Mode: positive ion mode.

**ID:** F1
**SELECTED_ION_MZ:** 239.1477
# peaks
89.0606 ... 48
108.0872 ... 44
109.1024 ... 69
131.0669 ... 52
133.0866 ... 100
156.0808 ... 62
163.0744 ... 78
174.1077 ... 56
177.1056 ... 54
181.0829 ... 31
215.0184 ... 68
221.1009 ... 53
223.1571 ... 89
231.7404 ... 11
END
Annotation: By mass alone: 109.1024 C8H13+, 89.0606 C4H9O2+. Commonly read as 89.0606 (polyethylene glycol unit), though other structures fit. Retention 70 s.

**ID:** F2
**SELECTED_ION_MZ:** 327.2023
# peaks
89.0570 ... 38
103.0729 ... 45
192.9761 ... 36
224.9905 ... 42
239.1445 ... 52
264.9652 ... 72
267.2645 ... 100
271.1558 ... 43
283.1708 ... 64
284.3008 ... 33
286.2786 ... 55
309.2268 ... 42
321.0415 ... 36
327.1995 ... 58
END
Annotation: Tentative composition C14H31O8+. Much of the strong signal is not assigned to this ion. Retention 87 s.

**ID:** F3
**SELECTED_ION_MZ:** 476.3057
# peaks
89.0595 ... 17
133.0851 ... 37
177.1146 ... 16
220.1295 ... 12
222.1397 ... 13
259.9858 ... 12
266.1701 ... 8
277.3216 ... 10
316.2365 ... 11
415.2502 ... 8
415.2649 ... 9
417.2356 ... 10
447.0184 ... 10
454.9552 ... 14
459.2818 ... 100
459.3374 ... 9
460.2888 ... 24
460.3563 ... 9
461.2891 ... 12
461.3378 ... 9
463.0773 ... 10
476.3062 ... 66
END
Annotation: [M+NH4]+ of C20H42O11, probably decaethylene glycol, OCCOCCOCCOCCOCCOCCOCCOCCOCCOCCO. This scan alone may not settle the call. Estimated probability 0.79. Retention 124 s.
Candidates for C20H42O11 [M+NH4]+, with the chance of each: decaethylene glycol, OCCOCCOCCOCCOCCOCCOCCOCCOCCOCCO (79%); not listed (21%)

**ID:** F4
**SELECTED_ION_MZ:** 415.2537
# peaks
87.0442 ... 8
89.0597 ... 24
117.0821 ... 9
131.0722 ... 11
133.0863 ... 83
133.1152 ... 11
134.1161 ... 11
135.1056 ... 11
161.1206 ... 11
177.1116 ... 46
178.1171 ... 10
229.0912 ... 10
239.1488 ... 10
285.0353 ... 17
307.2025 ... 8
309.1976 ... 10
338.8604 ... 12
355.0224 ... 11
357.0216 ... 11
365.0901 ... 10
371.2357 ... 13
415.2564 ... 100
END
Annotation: [M+H]+ of C18H38O10, probably Nonaethylene glycol, OCCOCCOCCOCCOCCOCCOCCOCCOCCO. Estimated probability 0.83. Retention 128 s.
Candidates for C18H38O10 [M+H]+, with the chance of each: Nonaethylene glycol, OCCOCCOCCOCCOCCOCCOCCOCCOCCO (83%); OCCOCCOCCOCC(COCCO)COCCOCCOCCO (6%); not listed (11%)

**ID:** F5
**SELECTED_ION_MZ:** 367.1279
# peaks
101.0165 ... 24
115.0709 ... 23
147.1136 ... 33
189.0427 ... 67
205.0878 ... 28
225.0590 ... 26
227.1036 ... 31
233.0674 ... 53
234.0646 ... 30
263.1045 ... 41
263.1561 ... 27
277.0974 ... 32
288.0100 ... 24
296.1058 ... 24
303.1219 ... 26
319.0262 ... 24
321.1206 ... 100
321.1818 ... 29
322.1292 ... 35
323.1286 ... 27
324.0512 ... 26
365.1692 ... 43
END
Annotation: Formula candidates: C20H19N2O5+ 0.53. The first would be C20H18N2O5 as [M+H]+. Assuming C20H19N2O5+: fragment formulas: 321.1206 C19H17N2O3+, 277.0974 C17H13N2O2+. Precursor loses CH2O2 to 321.1206. Retention 133 s.

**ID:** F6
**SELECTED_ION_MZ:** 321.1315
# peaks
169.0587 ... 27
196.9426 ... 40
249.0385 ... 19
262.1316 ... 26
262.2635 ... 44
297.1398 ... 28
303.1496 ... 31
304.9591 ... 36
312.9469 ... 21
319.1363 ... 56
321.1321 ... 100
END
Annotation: Tentative composition C12H26KO7+. This ion alone may not settle the call. Much of the strong signal is not assigned to this ion. Retention 134 s.

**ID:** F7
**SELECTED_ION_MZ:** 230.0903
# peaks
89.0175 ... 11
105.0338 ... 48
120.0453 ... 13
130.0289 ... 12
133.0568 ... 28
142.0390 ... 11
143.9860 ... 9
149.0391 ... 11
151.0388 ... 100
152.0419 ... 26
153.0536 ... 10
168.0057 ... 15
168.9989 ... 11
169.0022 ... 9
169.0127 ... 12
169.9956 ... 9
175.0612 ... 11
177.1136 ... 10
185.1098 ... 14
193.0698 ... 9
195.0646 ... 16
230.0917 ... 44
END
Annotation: Tentative composition C14H13O3+. The selected precursor is its M+1 isotope peak. Retention 160 s.

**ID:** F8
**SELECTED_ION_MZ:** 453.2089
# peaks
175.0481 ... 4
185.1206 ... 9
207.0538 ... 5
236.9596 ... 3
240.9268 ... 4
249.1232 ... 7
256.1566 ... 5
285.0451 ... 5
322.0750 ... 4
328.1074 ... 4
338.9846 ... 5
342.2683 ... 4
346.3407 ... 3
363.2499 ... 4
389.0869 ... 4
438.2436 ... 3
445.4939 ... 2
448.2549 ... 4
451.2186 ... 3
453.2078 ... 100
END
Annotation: Composition C18H38KO10+; not identified further. This ion alone may not settle the call. Retention 160 s.

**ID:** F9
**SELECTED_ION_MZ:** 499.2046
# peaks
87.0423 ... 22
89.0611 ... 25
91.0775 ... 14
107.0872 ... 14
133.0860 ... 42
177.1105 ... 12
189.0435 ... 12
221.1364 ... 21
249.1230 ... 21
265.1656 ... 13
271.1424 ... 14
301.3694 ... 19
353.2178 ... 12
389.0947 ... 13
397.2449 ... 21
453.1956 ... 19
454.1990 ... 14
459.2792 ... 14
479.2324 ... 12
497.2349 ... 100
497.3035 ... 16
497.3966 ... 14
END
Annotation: Precursor loses CH2O2 to 453.1956. By mass alone: 89.0611 C4H9O2+. Commonly read as 89.0611 (polyethylene glycol unit), though other structures fit. Retention 162 s.

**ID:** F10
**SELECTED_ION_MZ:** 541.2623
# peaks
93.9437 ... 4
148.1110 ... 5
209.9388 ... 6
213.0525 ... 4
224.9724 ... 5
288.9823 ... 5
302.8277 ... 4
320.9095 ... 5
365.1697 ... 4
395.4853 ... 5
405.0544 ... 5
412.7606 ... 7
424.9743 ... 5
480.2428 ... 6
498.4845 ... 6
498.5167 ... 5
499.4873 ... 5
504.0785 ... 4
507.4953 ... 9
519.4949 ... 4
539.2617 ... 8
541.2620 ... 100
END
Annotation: Tentative composition C22H46KO12+. This ion alone may not settle the call. Retention 172 s.

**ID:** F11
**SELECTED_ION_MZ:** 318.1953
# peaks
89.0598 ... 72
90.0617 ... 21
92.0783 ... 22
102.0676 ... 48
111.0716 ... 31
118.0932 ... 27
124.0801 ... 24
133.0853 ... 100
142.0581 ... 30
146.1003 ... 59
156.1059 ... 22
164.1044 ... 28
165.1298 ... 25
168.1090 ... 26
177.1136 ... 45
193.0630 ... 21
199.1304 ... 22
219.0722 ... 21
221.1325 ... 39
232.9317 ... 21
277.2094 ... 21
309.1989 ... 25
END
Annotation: By mass alone: 89.0598 C4H9O2+. Commonly read as 89.0598 (polyethylene glycol unit), though other structures fit. Retention 174 s.

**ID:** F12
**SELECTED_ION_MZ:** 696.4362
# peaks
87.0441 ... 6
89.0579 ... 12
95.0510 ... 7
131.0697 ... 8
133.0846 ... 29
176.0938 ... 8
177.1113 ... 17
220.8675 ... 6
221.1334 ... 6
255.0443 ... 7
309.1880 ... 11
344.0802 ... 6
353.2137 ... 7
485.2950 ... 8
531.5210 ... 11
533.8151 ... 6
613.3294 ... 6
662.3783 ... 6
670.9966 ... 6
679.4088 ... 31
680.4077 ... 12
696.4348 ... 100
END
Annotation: Tentative composition C30H66NO16+. Estimated probability 0.74. Retention 179 s.

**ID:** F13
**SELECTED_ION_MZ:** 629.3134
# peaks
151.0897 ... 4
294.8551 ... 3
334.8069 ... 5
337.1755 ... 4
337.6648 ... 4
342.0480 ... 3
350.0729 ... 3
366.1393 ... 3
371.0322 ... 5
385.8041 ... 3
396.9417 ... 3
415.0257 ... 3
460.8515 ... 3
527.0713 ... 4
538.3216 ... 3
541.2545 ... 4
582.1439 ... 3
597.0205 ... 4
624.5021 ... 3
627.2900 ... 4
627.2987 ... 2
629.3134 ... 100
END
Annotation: Tentative composition C26H54KO14+. This ion alone may not settle the call. Retention 181 s.

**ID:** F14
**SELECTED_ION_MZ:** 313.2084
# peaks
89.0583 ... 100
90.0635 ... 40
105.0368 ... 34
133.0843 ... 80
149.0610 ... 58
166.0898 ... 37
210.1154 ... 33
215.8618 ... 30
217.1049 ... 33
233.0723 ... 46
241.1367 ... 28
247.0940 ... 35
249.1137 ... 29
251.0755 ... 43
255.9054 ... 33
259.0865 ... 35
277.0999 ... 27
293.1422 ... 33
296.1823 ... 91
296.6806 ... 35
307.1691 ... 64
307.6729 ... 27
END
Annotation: Precursor loses NH3 to 296.1823. By mass alone: 89.0583 C4H9O2+. Commonly read as 89.0583 (polyethylene glycol unit), though other structures fit. Retention 183 s.

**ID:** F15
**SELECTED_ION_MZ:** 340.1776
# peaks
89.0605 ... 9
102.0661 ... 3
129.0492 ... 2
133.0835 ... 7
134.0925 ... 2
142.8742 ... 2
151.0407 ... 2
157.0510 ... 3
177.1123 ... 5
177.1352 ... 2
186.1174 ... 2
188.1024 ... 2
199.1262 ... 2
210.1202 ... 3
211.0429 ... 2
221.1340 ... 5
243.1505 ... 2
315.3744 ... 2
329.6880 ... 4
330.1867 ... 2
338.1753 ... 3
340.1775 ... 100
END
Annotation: By mass alone: 89.0605 C4H9O2+. Commonly read as 89.0605 (polyethylene glycol unit), though other structures fit. Retention 185 s.

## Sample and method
Source given for the study: Homo sapiens
Acquired on: maXis
Method: UPLC-Q-TOF maXis positive mode
Material: personal beauty product
Study: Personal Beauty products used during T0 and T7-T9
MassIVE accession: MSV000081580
